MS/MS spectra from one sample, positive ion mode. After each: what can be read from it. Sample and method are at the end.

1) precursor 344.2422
72.081:11 C4H10N+; 86.096:36 C5H12N+; 141.066:11; 185.165:20; 204.123:14 C9H18NO4+; 213.160:11; 244.155:53 C12H22NO4+; 304.116:10; 313.118:16; 344.244:100 C18H34NO5+ (precursor)
Which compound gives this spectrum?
Ion C18H34NO5+, likely [M+H]+ of C18H33NO5; structure open. This scan alone may not settle the call. Eluted at 190 s.

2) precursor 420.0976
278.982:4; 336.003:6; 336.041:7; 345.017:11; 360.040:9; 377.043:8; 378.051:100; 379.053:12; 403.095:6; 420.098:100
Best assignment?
Reads as iron adduct ion (FeC18H24N2O6+). Eluted at 194 s.

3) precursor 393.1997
71.086:2 C5H11+; 120.058:4 C8H8O+•; 123.117:2 C9H15+; 149.023:10 C8H5O3+; 150.027:6; 207.136:11 C11H20NaO2+; 251.125:4 C12H20NaO4+; 304.152:7 C15H23NNaO4+ (loss of C3H7NO2); 322.163:6 C15H25NNaO5+ (loss of C3H5NO); 393.199:100 C18H30N2NaO6+ (precursor)
Annotation?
Best ion formula, uncertain: C18H30N2NaO6+. This scan alone may not settle the call. Eluted at 178 s.

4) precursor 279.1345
73.028:10 C3H5O2+; 98.097:10 C6H12N+; 115.039:26 C5H7O3+; 148.039:38 C8H6NO2+; 149.071:15 C8H9N2O+; 168.102:10 C9H14NO2+; 177.066:11 C9H9N2O2+; 205.134:100 C12H17N2O+ (loss of C2H2O3); 233.129:95 C13H17N2O2+ (loss of CH2O2); 234.132:8
Identity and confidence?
Best ion formula, uncertain: C14H19N2O4+. Eluted at 193 s.

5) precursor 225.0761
151.073:5; 161.096:6; 163.073:4; 179.070:17 C10H11O3+ (loss of CH2O2); 179.106:14; 184.097:6; 207.065:100 C11H11O4+ (loss of H2O); 207.101:6; 208.069:6; 225.076:13 C11H13O5+ (precursor)
What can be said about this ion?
[M+H]+ of C11H12O5; a weak lead is Sinapic acid, COc1cc(C=CC(=O)O)cc(OC)c1O or something close to it. Eluted at 176 s.
Ranked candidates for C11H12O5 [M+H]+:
  Sinapic acid, COc1cc(C=CC(=O)O)cc(OC)c1O (0.12)
  3-(4-hydroxy-2,5-dimethoxyphenyl)prop-2-enoic acid, COc1cc(C=CC(=O)O)c(OC)cc1O (0.08)
  3-(3-hydroxy-4,5-dimethoxyphenyl)prop-2-enoic acid, COc1cc(C=CC(=O)O)cc(O)c1OC (0.06)
  Erinaceolactone F, COc1cc2c(c(O)c1CCO)COC2=O (0.03)
  something else (0.71)

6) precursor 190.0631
57.070:4 C4H9+; 84.081:3 C5H10N+; 98.024:6 C4H4NO2+ (loss of C4H9Cl); 116.974:6 C4H2ClO2+ (loss of C4H11N); 130.990:9 C5H4ClO2+ (loss of C3H9N); 134.000:19 C4H5ClNO2+ (loss of C4H8); 162.068:3 C7H13ClNO+ (loss of CO); 163.112:2; 173.036:3 C8H10ClO2+ (loss of NH3); 190.063:100 C8H13ClNO2+ (precursor)
Annotation?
Ion C8H13ClNO2+, likely [M+H]+ of C8H12ClNO2; structure open. Eluted at 185 s.

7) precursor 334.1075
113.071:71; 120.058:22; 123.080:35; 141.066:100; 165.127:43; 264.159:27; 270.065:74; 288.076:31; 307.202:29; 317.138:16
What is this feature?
Likely metal adduct ion. Eluted at 189 s.

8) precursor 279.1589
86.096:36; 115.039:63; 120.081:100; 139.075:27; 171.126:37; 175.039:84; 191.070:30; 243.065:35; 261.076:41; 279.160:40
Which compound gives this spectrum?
Formula candidates: C10H24N4O3P+, score 0.16. Low-mass fragments fit 139.075 C8H11O2+, 120.081 C8H10N+, 115.039 C5H7O3+, 86.096 C5H12N+. Commonly read as 120.081 (phenylalanine immonium), 86.096 (leucine or isoleucine immonium), though other structures fit. Eluted at 183 s.

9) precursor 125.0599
55.055:10 C4H7+ (loss of C3H2O2); 69.070:8 C5H9+ (loss of C2O2); 79.054:47 C6H7+ (loss of CH2O2); 81.070:18 C6H9+ (loss of CO2); 83.049:36 C5H7O+ (loss of C2H2O); 97.028:12 C5H5O2+ (loss of C2H4); 97.065:29 C6H9O+ (loss of CO); 107.049:40 C7H7O+ (loss of H2O); 108.044:10; 125.060:100 C7H9O2+ (precursor)
Annotation?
Ion C7H9O2+, likely [M+H]+ of C7H8O2; structure open. Eluted at 195 s.

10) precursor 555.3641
58.065:48 C3H8N+; 84.081:54 C5H10N+; 123.117:29 C9H15+; 140.143:28 C9H18N+; 159.065:8 C7H11O4+; 166.159:22 C11H20N+; 216.123:45 C10H18NO4+; 298.201:57 C16H28NO4+; 423.321:24 C24H43N2O4+; 555.363:100 C29H51N2O8+ (precursor)
What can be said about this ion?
Ion C29H51N2O8+, likely [M+H]+ of C29H50N2O8; structure open. Eluted at 179 s.

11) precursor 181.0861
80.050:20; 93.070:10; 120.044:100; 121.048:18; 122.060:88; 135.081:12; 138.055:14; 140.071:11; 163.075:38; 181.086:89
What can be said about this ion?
Best ion formula, uncertain: C10H13O3+. Much of the strong signal is not assigned to this ion. Eluted at 185 s.

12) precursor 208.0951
84.960:27; 120.081:100 C8H10N+ (loss of CH5NaO3); 121.101:26; 124.073:37 C5H11NNaO+ (loss of C4H4O2); 149.097:22; 163.124:36; 166.086:37 C9H12NO2+ (loss of H3NaO); 167.107:22; 191.120:48; 208.098:36
Annotation?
Best ion formula, uncertain: C9H15NNaO3+. This spectrum alone may not be enough to confirm it. Eluted at 182 s.

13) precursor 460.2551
81.070:10 C6H9+; 84.081:8 C5H10N+; 102.091:8 C5H12NO+; 115.039:6 C5H7O3+; 123.117:33 C9H15+; 145.050:7 C6H9O4+; 159.065:21 C7H11O4+; 216.123:100 C10H18NO4+; 246.134:34 C11H20NO5+; 460.254:52 C22H38NO9+ (precursor)
Annotation?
Best ion formula, uncertain: C22H38NO9+. Eluted at 177 s.

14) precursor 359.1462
116.107:2; 130.065:2; 151.073:3 C7H12NaO2+; 219.099:20 C11H16NaO3+; 220.103:2; 257.025:2; 299.035:5; 341.136:2 C18H22NaO5+ (loss of H2O); 341.175:1; 359.147:100 C18H24NaO6+ (precursor)
What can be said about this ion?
Ion C18H24NaO6+, likely [M+Na]+ of C18H24O6; structure open. Eluted at 194 s.

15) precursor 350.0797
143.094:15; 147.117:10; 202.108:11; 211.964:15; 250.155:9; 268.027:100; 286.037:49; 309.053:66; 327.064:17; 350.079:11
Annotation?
Low-mass fragments fit 147.117 C11H15+. Eluted at 188 s.

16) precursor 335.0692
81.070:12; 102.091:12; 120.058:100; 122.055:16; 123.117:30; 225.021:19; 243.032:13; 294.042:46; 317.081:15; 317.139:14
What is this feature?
Formula candidates: C15H15N2O5S+, score 0.12. Low-mass fragments fit 123.117 C9H15+, 102.091 C5H12NO+, 81.070 C6H9+. Eluted at 184 s.

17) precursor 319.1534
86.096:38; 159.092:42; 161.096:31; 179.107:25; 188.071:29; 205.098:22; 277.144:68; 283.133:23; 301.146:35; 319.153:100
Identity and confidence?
Neutral losses: 2 H2O to 283.133, C2H2O to 277.144. Low-mass fragments fit 159.092 C10H11N2+, 86.096 C5H12N+. Commonly read as 159.092 (tryptophan immonium), 86.096 (leucine or isoleucine immonium), though other structures fit. Eluted at 187 s.

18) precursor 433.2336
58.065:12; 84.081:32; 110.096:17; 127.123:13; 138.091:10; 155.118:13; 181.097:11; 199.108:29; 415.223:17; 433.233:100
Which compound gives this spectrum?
Formula candidates: C23H33N2O6+, score 0.94. If right, neutral C23H32N2O6, [M+H]+. If C23H33N2O6+: main product ions: 415.223 C23H31N2O5+, 199.108 C9H15N2O3+, 181.097 C9H13N2O2+, 155.118 C8H15N2O+, 138.091 C8H12NO+, 127.123 C7H15N2+, 110.096 C7H12N+, 84.081 C5H10N+, 58.065 C3H8N+. Neutral losses: H2O to 415.223. Eluted at 180 s.

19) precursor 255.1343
173.096:21; 191.107:40; 198.113:19 C10H16NO3+ (loss of C2H3NO); 209.118:17; 210.112:39 C11H16NO3+ (loss of CH3NO); 219.102:24; 227.139:13 C11H19N2O3+ (loss of CO); 237.112:14; 238.107:13 C12H16NO4+ (loss of NH3); 255.135:100 C12H19N2O4+ (precursor)
Which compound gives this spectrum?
Ion C12H19N2O4+, likely [M+H]+ of C12H18N2O4; structure open. Eluted at 177 s.

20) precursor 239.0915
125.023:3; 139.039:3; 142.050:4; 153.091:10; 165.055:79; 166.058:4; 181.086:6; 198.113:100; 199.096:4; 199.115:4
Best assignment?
Best ion formula, uncertain: C12H15O5+. Eluted at 181 s.

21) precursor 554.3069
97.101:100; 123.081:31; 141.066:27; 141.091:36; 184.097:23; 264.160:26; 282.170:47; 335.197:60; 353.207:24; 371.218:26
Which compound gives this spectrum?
Formula candidates: C27H44N3O9+, score 0.17. Low-mass fragments fit 141.091 C8H13O2+, 141.066 C6H9N2O2+, 123.081 C8H11O+, 97.101 C7H13+. Eluted at 193 s.

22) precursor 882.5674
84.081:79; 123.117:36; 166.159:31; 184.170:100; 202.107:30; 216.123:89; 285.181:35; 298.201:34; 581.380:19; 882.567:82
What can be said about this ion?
Low-mass fragments fit 166.159 C11H20N+, 123.117 C9H15+, 84.081 C5H10N+. Commonly read as 84.081 (lysine or pipecolate immonium), though other structures fit. Eluted at 180 s.

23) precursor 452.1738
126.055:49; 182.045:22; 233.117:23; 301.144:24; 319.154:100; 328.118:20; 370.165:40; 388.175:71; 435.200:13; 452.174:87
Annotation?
Formula candidates: C22H30NO7S+, score 0.66. If C22H30NO7S+: assigned ions: 388.175 C21H26NO6+, 370.165 C21H24NO5+, 328.118 C18H18NO5+, 319.154 C18H23O5+, 301.144 C18H21O4+, 233.117 C14H17O3+, 182.045 C8H8NO4+. Eluted at 194 s.

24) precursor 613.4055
81.070:5 C6H9+; 84.081:14 C5H10N+; 116.107:100 C6H14NO+; 123.117:15 C9H15+; 142.123:6 C8H16NO+; 198.185:3; 216.123:14 C10H18NO4+; 298.201:10 C16H28NO4+; 399.285:4 C21H39N2O5+; 613.405:49 C32H57N2O9+ (precursor)
Best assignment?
Ion C32H57N2O9+, likely [M+H]+ of C32H56N2O9; structure open. Eluted at 189 s.

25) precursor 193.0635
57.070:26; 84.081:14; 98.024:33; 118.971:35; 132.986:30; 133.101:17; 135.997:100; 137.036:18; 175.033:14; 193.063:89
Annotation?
Low-mass fragments fit 84.081 C5H10N+, 57.070 C4H9+. Eluted at 178 s.

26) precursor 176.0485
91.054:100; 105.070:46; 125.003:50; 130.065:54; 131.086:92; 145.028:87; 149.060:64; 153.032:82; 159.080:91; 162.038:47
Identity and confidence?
Not annotated. Eluted at 179 s.

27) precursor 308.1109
86.096:6 C5H12N+; 120.066:5 C4H10NO3+; 120.081:10 C8H10N+; 162.091:7 C10H12NO+; 192.063:20 C8H11NNaO3+; 242.097:5; 286.087:36; 290.100:8 C13H17NNaO5+ (loss of H2O); 291.134:5; 308.110:100 C13H19NNaO6+ (precursor)
Best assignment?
Best ion formula, uncertain: C13H19NNaO6+. This scan alone may not settle the call. Eluted at 177 s.

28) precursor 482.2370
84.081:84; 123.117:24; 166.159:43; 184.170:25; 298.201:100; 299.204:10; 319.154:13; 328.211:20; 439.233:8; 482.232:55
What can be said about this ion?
Low-mass fragments fit 166.159 C11H20N+, 123.117 C9H15+, 84.081 C5H10N+. Commonly read as 84.081 (lysine or pipecolate immonium), though other structures fit. Eluted at 182 s.

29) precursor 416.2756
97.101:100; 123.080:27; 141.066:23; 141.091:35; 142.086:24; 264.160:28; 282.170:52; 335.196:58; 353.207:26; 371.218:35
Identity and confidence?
Formula candidates: C20H38N3O6+, score 0.53. If right, neutral C20H37N3O6, [M+H]+. If C20H38N3O6+: assigned ions: 371.218 C18H31N2O6+, 353.207 C18H29N2O5+, 335.196 C18H27N2O4+, 282.170 C15H24NO4+, 142.086 C7H12NO2+, 141.091 C8H13O2+, 141.066 C6H9N2O2+, 123.080 C8H11O+, 97.101 C7H13+. Neutral losses: C2H7N to 371.218. Eluted at 189 s.

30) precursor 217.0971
72.044:24 C3H6NO+; 100.039:100 C4H6NO2+ (piece *C(=O)CNC(C)=O); 118.065:29 C8H8N+ (piece *c1c[nH]c2ccccc12); 130.065:11 C9H8N+ indolylmethyl (quinolinium); 157.076:21 C10H9N2+ (loss of C2H4O2); 158.060:19 C10H8NO+ (piece *CC(=O)c1c[nH]c2ccccc12); 171.092:5 C11H11N2+ (loss of CH2O2); 175.087:58 C10H11N2O+ (loss of C2H2O); 189.055:12; 199.086:5 C12H11N2O+ (loss of H2O)
Which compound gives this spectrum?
Likely N-Acetyl-beta-oxotryptamine, CC(=O)NCC(=O)c1c[nH]c2ccccc12 (C12H12N2O2, [M+H]+). Eluted at 180 s.
Ranked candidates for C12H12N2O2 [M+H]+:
  N-Acetyl-beta-oxotryptamine, CC(=O)NCC(=O)c1c[nH]c2ccccc12 (0.70)
  N-[(1S)-1-(1H-indol-3-yl)-2-oxoethyl]acetamide, CC(=O)NC(C=O)c1c[nH]c2ccccc12 (0.04)
  something else (0.26)

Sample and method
Organism or sample type: Alternaria
Instrument: Q Exactive
Preparation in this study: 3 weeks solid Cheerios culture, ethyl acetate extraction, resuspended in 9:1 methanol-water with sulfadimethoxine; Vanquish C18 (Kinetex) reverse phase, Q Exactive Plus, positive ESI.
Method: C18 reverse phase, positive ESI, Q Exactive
Extract: ethyl acetate
Time: 3 weeks
Material: fungal culture extract
Study: Chemical and Genetic Fungal Diversity
MassIVE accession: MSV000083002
